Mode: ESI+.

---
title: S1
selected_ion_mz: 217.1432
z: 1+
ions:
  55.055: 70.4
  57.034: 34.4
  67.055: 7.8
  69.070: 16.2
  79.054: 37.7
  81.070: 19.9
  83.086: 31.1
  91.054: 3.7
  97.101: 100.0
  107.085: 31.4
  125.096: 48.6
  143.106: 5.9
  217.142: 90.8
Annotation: Tentatively the lipid MG 8:0;O (C11H22O5, [M+H-H2O]+). RT 4.4 min.
Peak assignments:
  m/z 217.142 C11H21O4+ precursor
  m/z 143.106 C8H15O2+ loss of C3H6O2
  m/z 125.096 C8H13O+ loss of C3H8O3
  m/z 107.085 C8H11+ loss of C3H10O4
  m/z 97.101 C7H13+ loss of C4H8O4
  m/z 83.086 C6H11+ loss of C5H10O4
  m/z 81.070 C6H9+ loss of C5H12O4
  m/z 79.054 C6H7+ loss of C5H14O4
  m/z 69.070 C5H9+ loss of C6H12O4
  m/z 67.055 C5H7+ loss of C6H14O4
  m/z 57.034 C3H5O+ loss of C8H16O3
  m/z 55.055 C4H7+ loss of C7H14O4

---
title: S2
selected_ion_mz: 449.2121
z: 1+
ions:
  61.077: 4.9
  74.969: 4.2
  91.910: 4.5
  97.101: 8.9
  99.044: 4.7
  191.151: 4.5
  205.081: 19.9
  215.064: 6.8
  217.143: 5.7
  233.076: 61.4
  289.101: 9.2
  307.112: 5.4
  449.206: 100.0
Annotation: Low-mass fragments fit 99.044 C5H7O2+, 97.101 C7H13+. No formula scored well. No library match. RT 4.4 min.

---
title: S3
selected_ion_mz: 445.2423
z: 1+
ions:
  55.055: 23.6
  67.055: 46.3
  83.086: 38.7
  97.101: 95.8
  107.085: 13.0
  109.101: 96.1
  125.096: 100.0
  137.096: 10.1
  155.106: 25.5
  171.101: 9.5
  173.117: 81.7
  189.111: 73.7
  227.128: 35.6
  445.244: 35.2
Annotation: Likely formula C22H36O9 ([M+H]+, ion C22H37O9+). RT 4.3 min.
Peak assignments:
  m/z 445.244 C22H37O9+ precursor
  m/z 227.128 C12H19O4+
  m/z 189.111 C9H17O4+
  m/z 173.117 C9H17O3+
  m/z 171.101 C9H15O3+
  m/z 155.106 C9H15O2+
  m/z 137.096 C9H13O+
  m/z 125.096 C8H13O+
  m/z 109.101 C8H13+
  m/z 107.085 C8H11+
  m/z 97.101 C7H13+
  m/z 83.086 C6H11+
  m/z 67.055 C5H7+
  m/z 55.055 C4H7+

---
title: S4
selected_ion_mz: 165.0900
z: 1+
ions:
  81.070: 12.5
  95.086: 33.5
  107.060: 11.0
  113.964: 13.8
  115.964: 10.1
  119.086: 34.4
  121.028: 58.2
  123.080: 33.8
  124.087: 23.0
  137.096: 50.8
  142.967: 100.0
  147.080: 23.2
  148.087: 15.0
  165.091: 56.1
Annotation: Composition C10H13O2+; not identified further. RT 4.9 min.
Peak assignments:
  m/z 165.091 C10H13O2+ precursor
  m/z 147.080 C10H11O+ loss of H2O
  m/z 137.096 C9H13O+ loss of CO
  m/z 123.080 C8H11O+ loss of C2H2O
  m/z 121.028 C7H5O2+ loss of C3H8
  m/z 119.086 C9H11+ loss of CH2O2
  m/z 95.086 C7H11+ loss of C3H2O2
  m/z 81.070 C6H9+ loss of C4H4O2

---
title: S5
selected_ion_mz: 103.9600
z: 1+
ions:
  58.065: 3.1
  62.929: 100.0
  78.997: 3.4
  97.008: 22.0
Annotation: Reads as inorganic or metal-containing ion. RT 4.7 min.

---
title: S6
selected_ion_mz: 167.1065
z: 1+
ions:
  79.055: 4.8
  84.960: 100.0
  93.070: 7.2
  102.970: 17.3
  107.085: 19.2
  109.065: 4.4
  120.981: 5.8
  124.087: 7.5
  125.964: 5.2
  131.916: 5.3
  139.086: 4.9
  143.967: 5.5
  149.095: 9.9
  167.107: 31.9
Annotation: Composition C10H15O2+; not identified further. Much of the strong signal is not assigned to this ion. RT 4.8 min.

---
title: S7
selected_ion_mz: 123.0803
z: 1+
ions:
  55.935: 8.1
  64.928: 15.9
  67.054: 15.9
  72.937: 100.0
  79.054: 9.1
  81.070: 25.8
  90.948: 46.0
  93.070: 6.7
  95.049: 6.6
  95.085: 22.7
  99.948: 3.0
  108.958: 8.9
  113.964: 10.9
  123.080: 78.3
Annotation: Likely formula C8H10O ([M+H]+, ion C8H11O+). Much of the strong signal is not assigned to this ion. RT 4.3 min.

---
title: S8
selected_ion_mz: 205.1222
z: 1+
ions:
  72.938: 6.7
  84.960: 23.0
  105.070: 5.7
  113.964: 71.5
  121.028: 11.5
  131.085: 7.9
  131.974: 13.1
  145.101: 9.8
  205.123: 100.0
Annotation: Reads as inorganic or metal-containing ion. RT 5.0 min.

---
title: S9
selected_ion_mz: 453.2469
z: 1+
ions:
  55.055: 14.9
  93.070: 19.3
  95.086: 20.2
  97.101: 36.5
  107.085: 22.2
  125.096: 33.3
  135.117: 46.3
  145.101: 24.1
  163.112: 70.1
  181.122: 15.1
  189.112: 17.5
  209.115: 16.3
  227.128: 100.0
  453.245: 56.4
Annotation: Best ion formula, uncertain: C22H38NaO8+. Another ion of the same compound would help confirm this. RT 5.0 min.
Peak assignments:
  m/z 453.245 C22H38NaO8+ precursor
  m/z 227.128 C12H19O4+
  m/z 209.115 C10H18NaO3+
  m/z 189.112 C9H17O4+
  m/z 181.122 C11H17O2+
  m/z 163.112 C11H15O+
  m/z 145.101 C11H13+
  m/z 135.117 C10H15+
  m/z 125.096 C8H13O+
  m/z 107.085 C8H11+
  m/z 97.101 C7H13+
  m/z 95.086 C7H11+
  m/z 93.070 C7H9+
  m/z 55.055 C4H7+

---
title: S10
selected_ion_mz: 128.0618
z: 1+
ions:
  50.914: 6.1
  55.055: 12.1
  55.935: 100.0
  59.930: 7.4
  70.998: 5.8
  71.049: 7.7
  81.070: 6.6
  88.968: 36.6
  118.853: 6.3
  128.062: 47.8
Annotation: Reads as inorganic or metal-containing ion. This scan alone may not settle the call. RT 4.3 min.

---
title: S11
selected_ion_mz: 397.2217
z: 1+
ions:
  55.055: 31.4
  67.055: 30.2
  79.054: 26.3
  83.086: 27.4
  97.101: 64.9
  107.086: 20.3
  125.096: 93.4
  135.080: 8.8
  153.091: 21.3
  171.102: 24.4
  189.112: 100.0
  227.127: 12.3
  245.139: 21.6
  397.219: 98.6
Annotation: Ranked ion formulas (unconfirmed): C21H33O7+ 0.85. If C21H33O7+: fragments: 245.139 C12H21O5+, 227.127 C12H19O4+, 189.112 C9H17O4+, 171.102 C9H15O3+, 153.091 C9H13O2+, 135.080 C9H11O+, 125.096 C8H13O+, 107.086 C8H11+, 97.101 C7H13+, 83.086 C6H11+, 79.054 C6H7+, 67.055 C5H7+, 55.055 C4H7+. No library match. RT 4.6 min.

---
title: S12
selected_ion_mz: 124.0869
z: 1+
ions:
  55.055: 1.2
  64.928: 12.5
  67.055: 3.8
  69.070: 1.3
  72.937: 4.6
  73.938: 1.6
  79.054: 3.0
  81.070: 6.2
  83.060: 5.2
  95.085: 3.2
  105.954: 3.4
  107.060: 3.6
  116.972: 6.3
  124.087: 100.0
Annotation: Composition C6H10N3+; not identified further. RT 4.8 min.

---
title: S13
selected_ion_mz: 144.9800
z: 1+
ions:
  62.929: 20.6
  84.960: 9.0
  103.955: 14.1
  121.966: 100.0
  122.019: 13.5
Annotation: Reads as inorganic or metal-containing ion. RT 4.6 min.

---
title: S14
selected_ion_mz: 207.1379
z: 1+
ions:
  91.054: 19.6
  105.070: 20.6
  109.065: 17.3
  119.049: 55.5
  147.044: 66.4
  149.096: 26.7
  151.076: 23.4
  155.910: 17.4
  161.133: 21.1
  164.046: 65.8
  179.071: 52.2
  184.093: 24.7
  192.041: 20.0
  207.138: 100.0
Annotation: Composition C13H19O2+; not identified further. RT 4.7 min.

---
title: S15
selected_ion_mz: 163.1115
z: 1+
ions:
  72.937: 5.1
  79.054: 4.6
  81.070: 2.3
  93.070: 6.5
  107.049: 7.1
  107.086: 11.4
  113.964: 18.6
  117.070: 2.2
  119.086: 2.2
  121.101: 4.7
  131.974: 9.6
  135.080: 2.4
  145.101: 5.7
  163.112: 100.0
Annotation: Composition C11H15O+; not identified further. RT 4.4 min.
Peak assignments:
  m/z 163.112 C11H15O+ precursor
  m/z 145.101 C11H13+ loss of H2O
  m/z 135.080 C9H11O+ loss of C2H4
  m/z 121.101 C9H13+ loss of C2H2O
  m/z 119.086 C9H11+ loss of C2H4O
  m/z 117.070 C9H9+ loss of C2H6O
  m/z 107.086 C8H11+ loss of C3H4O
  m/z 107.049 C7H7O+ loss of C4H8
  m/z 93.070 C7H9+ loss of C4H6O
  m/z 81.070 C6H9+ loss of C5H6O
  m/z 79.054 C6H7+ loss of C5H8O

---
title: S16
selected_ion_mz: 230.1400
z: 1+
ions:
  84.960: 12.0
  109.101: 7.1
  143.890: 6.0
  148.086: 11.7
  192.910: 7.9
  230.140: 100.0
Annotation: Best ion formula, uncertain: C12H16N5+. This scan alone may not settle the call. RT 4.7 min.

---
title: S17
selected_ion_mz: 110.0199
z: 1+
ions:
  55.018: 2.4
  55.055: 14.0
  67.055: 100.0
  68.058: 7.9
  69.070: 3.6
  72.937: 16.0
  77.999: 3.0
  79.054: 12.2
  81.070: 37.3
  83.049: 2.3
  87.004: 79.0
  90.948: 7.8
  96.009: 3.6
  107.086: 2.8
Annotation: No formula scored well. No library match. RT 4.7 min.

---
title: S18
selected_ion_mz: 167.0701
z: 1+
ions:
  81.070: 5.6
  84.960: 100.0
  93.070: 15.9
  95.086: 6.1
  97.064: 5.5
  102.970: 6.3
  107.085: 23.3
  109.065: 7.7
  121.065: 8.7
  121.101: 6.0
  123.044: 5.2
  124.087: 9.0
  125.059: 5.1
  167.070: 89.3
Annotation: Likely formula C9H10O3 ([M+H]+, ion C9H11O3+). RT 4.5 min.

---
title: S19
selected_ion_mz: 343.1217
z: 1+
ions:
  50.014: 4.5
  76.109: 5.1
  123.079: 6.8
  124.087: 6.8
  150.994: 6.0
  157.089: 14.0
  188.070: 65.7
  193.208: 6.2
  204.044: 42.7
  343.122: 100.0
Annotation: Ranked ion formulas (unconfirmed): C17H19N4O2S+ 0.73. Top candidate: [M+H]+ of C17H18N4O2S. If C17H19N4O2S+: fragment formulas: 188.070 C11H10NO2+, 124.087 C6H10N3+. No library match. RT 4.7 min.

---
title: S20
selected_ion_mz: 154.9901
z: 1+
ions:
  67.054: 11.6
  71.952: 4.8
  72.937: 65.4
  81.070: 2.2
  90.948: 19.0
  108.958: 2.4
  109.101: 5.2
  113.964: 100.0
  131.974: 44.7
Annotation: Reads as inorganic or metal-containing ion. RT 4.5 min.

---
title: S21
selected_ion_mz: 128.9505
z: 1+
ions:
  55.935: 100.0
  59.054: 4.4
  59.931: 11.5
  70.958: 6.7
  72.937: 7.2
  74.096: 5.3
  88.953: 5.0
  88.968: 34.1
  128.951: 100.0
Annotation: Reads as inorganic or metal-containing ion. RT 4.9 min.

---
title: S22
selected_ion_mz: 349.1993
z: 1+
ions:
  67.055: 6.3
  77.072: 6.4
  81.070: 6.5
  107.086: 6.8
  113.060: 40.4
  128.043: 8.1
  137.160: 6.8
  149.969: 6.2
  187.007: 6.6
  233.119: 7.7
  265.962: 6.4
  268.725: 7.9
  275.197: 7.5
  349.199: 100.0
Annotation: Composition C20H29O5+; not identified further. This scan alone may not settle the call. RT 4.9 min.

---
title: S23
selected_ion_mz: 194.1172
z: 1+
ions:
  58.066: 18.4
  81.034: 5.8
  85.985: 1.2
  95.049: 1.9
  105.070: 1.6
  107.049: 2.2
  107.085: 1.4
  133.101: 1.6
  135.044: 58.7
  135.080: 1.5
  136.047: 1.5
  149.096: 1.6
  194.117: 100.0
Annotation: Likely formula C11H16NO2 ([M]+, ion C11H16NO2+). RT 4.5 min.
Structure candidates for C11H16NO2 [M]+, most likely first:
  (4-carboxyphenyl)methyl-trimethylazanium, C[N+](C)(C)Cc1ccc(C(=O)O)cc1 (52%)
  (3-carboxyphenyl)methyl-trimethylazanium, C[N+](C)(C)Cc1cccc(C(=O)O)c1 (6%)
  not listed (42%)
Peak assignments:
  m/z 194.117 C11H16NO2+ precursor
  m/z 135.044 C8H7O2+ loss of C3H9N
  m/z 81.034 C5H5O+ loss of C6H11NO
  m/z 58.066 C3H8N+ loss of C8H8O2

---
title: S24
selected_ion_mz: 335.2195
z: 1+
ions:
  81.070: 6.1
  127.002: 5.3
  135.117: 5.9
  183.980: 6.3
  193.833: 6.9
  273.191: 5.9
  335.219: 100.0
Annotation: Best ion formula, uncertain: C18H32NaO4+. Another ion of the same compound would help confirm this. RT 4.9 min.

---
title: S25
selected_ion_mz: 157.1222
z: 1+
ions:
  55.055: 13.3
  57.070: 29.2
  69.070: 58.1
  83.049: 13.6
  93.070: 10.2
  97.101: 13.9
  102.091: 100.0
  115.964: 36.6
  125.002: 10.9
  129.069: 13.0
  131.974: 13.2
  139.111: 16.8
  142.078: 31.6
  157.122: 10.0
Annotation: Likely formula C9H16O2 ([M+H]+, ion C9H17O2+). RT 4.7 min.

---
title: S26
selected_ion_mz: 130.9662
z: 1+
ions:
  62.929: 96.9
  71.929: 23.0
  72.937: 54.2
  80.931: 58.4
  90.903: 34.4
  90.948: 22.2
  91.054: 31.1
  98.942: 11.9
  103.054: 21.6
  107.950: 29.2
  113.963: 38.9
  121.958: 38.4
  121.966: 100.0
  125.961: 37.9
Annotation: Reads as inorganic or metal-containing ion. RT 4.5 min.

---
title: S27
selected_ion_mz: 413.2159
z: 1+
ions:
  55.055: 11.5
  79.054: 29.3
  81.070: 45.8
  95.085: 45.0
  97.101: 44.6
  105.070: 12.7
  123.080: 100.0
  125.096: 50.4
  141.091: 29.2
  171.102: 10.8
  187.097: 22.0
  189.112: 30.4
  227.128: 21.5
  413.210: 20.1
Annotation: Best ion formula, uncertain: C21H33O8+. Another ion of the same compound would help confirm this. RT 4.3 min.
Peak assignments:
  m/z 227.128 C12H19O4+ loss of C9H14O4
  m/z 189.112 C9H17O4+
  m/z 187.097 C9H15O4+
  m/z 171.102 C9H15O3+
  m/z 141.091 C8H13O2+
  m/z 125.096 C8H13O+
  m/z 123.080 C8H11O+
  m/z 105.070 C8H9+
  m/z 97.101 C7H13+
  m/z 95.085 C7H11+
  m/z 81.070 C6H9+
  m/z 79.054 C6H7+
  m/z 55.055 C4H7+

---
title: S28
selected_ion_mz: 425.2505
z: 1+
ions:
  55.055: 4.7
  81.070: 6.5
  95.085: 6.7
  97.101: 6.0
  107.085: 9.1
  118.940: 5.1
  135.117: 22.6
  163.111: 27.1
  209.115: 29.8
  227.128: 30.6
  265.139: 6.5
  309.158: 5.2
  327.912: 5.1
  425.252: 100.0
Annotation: Low-mass fragments fit 163.111 C11H15O+, 135.117 C10H15+, 107.085 C8H11+, 97.101 C7H13+, 95.085 C7H11+, 81.070 C6H9+, 55.055 C4H7+. No formula scored well. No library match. RT 4.8 min.

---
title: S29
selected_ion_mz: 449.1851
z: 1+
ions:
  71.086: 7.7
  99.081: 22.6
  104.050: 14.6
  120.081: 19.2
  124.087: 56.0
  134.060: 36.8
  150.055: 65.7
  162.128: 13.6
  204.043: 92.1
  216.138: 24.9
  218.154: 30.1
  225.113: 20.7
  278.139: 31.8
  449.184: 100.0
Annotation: Likely formula C21H28N4O5S ([M+H]+, ion C21H29N4O5S+). RT 4.7 min.
Structure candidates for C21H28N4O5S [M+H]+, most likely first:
  CCCCCC(=O)CC(Nc1ccc(S(=O)(=O)Nc2nc(C)cc(C)n2)cc1)C(=O)O (in silico) (11%)
  not listed (89%)
Peak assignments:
  m/z 449.184 C21H29N4O5S+ precursor
  m/z 278.139 C15H20NO4+ loss of C6H9N3OS
  m/z 225.113 C13H13N4+
  m/z 218.154 C14H20NO+
  m/z 216.138 C14H18NO+
  m/z 162.128 C11H16N+
  m/z 150.055 C8H8NO2+
  m/z 134.060 C8H8NO+
  m/z 124.087 C6H10N3+
  m/z 120.081 C8H10N+
  m/z 104.050 C7H6N+
  m/z 99.081 C6H11O+
  m/z 71.086 C5H11+

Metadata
Source: Homo sapiens
Mass spectrometer: Q Exactive
Study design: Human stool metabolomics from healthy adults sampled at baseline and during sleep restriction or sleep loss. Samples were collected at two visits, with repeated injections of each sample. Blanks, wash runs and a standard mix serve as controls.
Extract: ethanol-water (9:1)
Treatment: sleep restriction/sleep loss
Material: stool
Time: visit 2
Method: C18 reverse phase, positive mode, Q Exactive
Study: ONR Primary - Stool
Repository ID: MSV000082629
